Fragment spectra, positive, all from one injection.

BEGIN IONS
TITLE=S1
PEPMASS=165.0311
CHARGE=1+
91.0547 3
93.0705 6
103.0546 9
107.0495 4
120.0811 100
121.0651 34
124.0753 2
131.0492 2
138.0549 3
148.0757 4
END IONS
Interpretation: Not annotated. tR 242 s.

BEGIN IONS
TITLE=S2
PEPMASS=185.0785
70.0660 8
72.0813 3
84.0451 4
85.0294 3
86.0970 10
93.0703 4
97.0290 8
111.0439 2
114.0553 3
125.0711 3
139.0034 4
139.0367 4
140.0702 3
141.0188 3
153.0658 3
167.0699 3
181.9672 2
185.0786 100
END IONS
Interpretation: Precursor loses C2H6O to 139.0367. Low-mass fragments fit 125.0711 C6H9N2O+, 114.0553 C5H8NO2+. tR 332 s.

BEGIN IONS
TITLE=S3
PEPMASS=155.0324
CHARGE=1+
71.0498 78 C4H7O+ (C3O3 lost)
81.0341 100 C5H5O+ (C2H2O3 lost)
83.0133 8 C4H3O2+ (C3H4O2 lost)
85.0291 3
91.0216 4
95.0498 3
99.0445 54 C5H7O2+ (C2O2 lost)
109.0288 50 C6H5O2+ (CH2O2 lost)
109.0651 9
113.0431 4
127.0392 20 C6H7O3+ (CO lost)
127.0728 14
137.0235 5 C7H5O3+ (H2O lost)
155.0339 23 C7H7O4+ precursor
END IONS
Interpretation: Ion C7H7O4+, likely [M+H]+ of C7H6O4; structure open. Confidence 0.85. tR 337 s.

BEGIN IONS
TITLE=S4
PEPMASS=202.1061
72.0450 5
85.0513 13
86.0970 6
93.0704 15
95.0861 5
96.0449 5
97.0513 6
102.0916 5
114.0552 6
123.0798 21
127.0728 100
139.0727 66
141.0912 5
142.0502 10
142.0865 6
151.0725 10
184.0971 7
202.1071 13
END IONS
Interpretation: Low-mass fragments fit 142.0865 C7H12NO2+, 142.0502 C6H8NO3+, 141.0912 C8H13O2+, 114.0552 C5H8NO2+, 97.0513 C3H5N4+, 96.0449 C5H6NO+, 95.0861 C7H11+, 93.0704 C7H9+, 86.0970 C5H12N+, 72.0450 C3H6NO+. tR 376 s.

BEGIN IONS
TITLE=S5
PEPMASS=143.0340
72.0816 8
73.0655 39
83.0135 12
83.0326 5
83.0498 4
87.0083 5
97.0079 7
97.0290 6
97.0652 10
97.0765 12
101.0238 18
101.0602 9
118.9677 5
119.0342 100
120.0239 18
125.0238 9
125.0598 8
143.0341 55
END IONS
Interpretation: Composition C6H7O4+; not identified further. tR 389 s.

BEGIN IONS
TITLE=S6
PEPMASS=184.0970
83.0862 9 C6H11+
86.0606 12 C4H8NO+ (C5H6O2 lost)
86.0969 12 C5H12N+ (C4H2O3 lost)
95.0496 24 C6H7O+ (C3H7NO2 lost)
96.0448 6 C5H6NO+ (C4H8O2 lost)
96.0811 8 C6H10N+ (C3H4O3 lost)
113.0598 5 C6H9O2+ (C3H5NO lost)
124.0396 8 C6H6NO2+ (C3H8O lost)
124.0760 100 C7H10NO+ (C2H4O2 lost)
128.1074 7 C7H14NO+ (C2O2 lost)
131.0707 9 C6H11O3+ (C3H3N lost)
138.0916 6 C8H12NO+ (CH2O2 lost)
142.0501 6 C6H8NO3+ (C3H6 lost)
142.0862 15 C7H12NO2+ (C2H2O lost)
142.1227 9
160.9524 6
166.0867 15 C9H12NO2+ (H2O lost)
184.0962 71 C9H14NO3+ precursor
END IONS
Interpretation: Composition C9H14NO3+; not identified further. This scan alone may not settle the call. Confidence 0.97. tR 390 s.

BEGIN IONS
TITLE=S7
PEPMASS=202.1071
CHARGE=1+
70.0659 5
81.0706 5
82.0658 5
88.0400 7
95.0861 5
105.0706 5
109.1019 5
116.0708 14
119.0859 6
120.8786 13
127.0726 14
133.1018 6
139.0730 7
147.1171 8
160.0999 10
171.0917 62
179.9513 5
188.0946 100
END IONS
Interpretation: Tentative composition C9H16NO4+. Some main peaks are unassigned, so the spectrum may be mixed. tR 396 s.

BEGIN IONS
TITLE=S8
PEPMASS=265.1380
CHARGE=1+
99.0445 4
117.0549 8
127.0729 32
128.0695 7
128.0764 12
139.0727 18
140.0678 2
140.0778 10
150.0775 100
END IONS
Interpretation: Ion C7H13N12+, likely [M+H]+ of C7H12N12; structure open. Confidence 0.89. tR 428 s.
Candidates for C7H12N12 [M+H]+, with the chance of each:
- Nc1nc(N)nc(NCNc2nc(N)nc(N)n2)n1, p=0.61
- something else, p=0.39

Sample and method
Species named by the depositors: Streptomyces
Instrument: Q Exactive
Sample metadata: extract: methanol
Study: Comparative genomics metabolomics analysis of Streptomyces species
